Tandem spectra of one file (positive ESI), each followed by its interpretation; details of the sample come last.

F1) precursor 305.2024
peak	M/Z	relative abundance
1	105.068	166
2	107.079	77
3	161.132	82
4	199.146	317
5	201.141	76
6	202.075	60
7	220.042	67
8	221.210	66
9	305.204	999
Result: Ion formula probably C21H25N2+. Confidence 0.56. Retention 21.3 min.
Annotated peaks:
- 105.068 C8H9+
- 161.132 C12H17+
- 199.146 C15H19+
- 305.204 C21H25N2+ precursor
Ranked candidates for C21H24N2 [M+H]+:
- Maritupirdine, Cc1ccc2c(c1)c1c(n2CCc2ccccc2)CCN(C)C1: 0.14
- other: 0.86

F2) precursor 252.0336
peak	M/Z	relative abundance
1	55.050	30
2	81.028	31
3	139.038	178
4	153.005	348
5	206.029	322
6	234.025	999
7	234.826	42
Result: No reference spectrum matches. No formula scored well. Mass differences fit CH2O2 to 206.029. Retention 20.8 min.

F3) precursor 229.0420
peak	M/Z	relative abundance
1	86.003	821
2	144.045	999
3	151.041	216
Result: Tentatively Indothiazinone, O=C(c1nccs1)c1c[nH]c2ccccc12 (C12H8N2OS, [M+H]+). Confidence 0.56. Retention 20.5 min.
Annotated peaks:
- 144.045 C9H6NO+ (C3H3NS lost)

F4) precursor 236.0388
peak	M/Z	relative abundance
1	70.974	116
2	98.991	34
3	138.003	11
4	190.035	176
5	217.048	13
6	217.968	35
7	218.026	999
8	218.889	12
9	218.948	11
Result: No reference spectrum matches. Ranked ion formulas (unconfirmed): C5H11NNaO8+ 0.64; C11H10NO3S+ 0.32. Top candidate: [M+Na]+ of C5H11NO8. Under C5H11NNaO8+: fragment formulas: 218.026 C5H9NNaO7+, 70.974 NaO3+. Mass differences fit H2O to 218.026. Retention 20.9 min.

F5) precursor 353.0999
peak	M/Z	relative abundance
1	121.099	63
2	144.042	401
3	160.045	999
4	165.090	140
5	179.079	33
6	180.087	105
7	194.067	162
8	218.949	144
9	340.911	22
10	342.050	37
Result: Ion formula probably C16H21N2O3S2+. Retention 20.4 min.

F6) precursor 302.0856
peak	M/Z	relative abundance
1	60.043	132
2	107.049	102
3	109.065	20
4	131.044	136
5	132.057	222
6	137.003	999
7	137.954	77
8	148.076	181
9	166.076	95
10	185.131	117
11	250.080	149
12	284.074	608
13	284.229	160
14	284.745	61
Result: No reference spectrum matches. No formula scored well. Mass differences fit H2O to 284.074. Small ions: 60.043 C2H6NO+. Retention 21.3 min.

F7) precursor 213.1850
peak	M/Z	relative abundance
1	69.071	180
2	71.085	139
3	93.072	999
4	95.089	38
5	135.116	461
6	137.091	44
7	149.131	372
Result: C13H25O2+; most likely C13H24O2 as [M+H]+. No structure assigned. Confidence 0.83. Retention 20.7 min.
Annotated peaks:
- 69.071 C5H9+
- 71.085 C5H11+
- 135.116 C10H15+ (C3H10O2 lost)
- 149.131 C11H17+ (C2H8O2 lost)

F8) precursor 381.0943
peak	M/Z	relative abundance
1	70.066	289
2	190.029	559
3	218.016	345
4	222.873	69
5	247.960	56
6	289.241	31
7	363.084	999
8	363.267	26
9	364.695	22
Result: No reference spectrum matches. Ranked ion formulas (unconfirmed): C16H17N2O9+ 0.69; C13H21N2O9S+ 0.12; C17H21N2O4S2+ 0.09. Top candidate: [M+H]+ of C16H16N2O9. Under C16H17N2O9+: assigned ions: 363.084 C16H15N2O8+, 70.066 C4H8N+. Mass differences fit H2O to 363.084. Retention 20.8 min.

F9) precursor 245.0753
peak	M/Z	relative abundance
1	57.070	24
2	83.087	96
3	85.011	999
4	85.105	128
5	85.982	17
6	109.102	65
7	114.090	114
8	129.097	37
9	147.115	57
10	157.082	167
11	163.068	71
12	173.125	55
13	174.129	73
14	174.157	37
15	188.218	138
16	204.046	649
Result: Ion formula probably C13H13N2OS+. Another ion of the same compound would help confirm this. Confidence 0.63. Retention 19.9 min.
Annotated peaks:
- 85.011 C4H5S+
- 204.046 C11H10NOS+ (C2H3N lost)

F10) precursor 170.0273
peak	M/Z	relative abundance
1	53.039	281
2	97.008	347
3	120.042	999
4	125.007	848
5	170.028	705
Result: Ion formula probably C7H8NO2S+. Much of the strong signal is not assigned to this ion. Retention 19.7 min.

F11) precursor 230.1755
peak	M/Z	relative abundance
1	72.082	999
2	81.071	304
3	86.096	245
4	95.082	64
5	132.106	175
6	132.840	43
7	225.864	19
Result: C12H24NO3+; most likely C12H23NO3 as [M+H]+. No structure assigned. Confidence 0.87. Retention 19.4 min.
Annotated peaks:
- 72.082 C4H10N+
- 81.071 C6H9+
- 86.096 C5H12N+

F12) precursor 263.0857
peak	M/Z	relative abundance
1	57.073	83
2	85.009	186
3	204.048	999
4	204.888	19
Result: Ion formula probably C13H15N2O2S+. Confidence 0.62. Retention 19.9 min.
Annotated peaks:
- 85.009 C4H5S+
- 204.048 C11H10NOS+ (C2H5NO lost)

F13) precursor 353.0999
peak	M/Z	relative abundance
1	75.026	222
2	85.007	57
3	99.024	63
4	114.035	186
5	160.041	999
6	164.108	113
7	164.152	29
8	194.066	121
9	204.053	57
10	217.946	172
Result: Ion formula probably C16H21N2O3S2+. Confidence 0.70. Retention 19.8 min.
Annotated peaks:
- 75.026 C3H7S+
- 194.066 C7H16NOS2+
Ranked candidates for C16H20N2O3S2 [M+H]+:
- Watasemycin B, CC1SC(c2ccccc2O)=NC1C1SCC(C)(C(=O)O)N1C: 0.26
- other: 0.74

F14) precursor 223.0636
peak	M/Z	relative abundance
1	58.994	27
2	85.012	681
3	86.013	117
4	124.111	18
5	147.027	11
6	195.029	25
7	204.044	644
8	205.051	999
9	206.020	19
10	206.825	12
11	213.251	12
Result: Ion formula probably C11H12NO2S+. The selected precursor is its M+1 isotope peak. Retention 19.6 min.

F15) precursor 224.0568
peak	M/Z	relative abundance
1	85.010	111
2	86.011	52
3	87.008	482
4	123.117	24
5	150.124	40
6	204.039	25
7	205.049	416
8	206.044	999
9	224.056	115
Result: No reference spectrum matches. No formula scored well. Mass differences fit H2O to 206.044. Small ions: 87.008 C3H3O3+. Retention 20.0 min.

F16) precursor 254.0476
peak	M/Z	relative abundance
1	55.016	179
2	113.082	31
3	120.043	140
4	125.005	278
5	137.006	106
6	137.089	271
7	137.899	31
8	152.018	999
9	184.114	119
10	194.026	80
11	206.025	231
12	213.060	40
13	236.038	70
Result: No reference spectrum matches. Ranked ion formulas (unconfirmed): C11H12NO4S+ 0.65. Top candidate: [M+H]+ of C11H11NO4S. Under C11H12NO4S+: fragment formulas: 236.038 C11H10NO3S+, 206.025 C10H8NO2S+, 194.026 C9H8NO2S+, 152.018 C7H6NOS+, 137.006 C7H5OS+, 125.005 C6H5OS+, 120.043 C7H6NO+, 55.016 C3H3O+. Mass differences fit C5H7NO3 to 125.005. Retention 19.7 min.

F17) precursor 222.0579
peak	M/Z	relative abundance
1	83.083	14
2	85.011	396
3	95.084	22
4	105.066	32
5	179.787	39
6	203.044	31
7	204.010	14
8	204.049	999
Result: Ion formula probably C11H12NO2S+. A better scan would help confirm this. Confidence 0.72. Retention 19.3 min.
Annotated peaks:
- 85.011 C4H5S+
- 204.049 C11H10NOS+ (H2O lost)

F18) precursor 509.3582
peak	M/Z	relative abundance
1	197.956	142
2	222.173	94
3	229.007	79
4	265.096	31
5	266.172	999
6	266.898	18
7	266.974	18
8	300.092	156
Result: Ion formula probably C26H50N2NaO6+. Another ion of the same compound would help confirm this. Confidence 0.73. Retention 20.1 min.

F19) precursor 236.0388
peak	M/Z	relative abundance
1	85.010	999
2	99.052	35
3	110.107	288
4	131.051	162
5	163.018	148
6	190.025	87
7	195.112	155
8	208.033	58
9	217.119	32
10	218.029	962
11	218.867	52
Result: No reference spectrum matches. Ranked ion formulas (unconfirmed): C8H14NO3S2+ 0.17. Mass differences fit H2O to 218.029. Retention 19.7 min.

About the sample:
Organism or sample type: Streptomyces sp.
Acquired on: 6530A Q-TOF LC/MS
Latitude and longitude as deposited: 18.06 N, 89.48 W
Project: Mexican Actinobacterial Isolates
MassIVE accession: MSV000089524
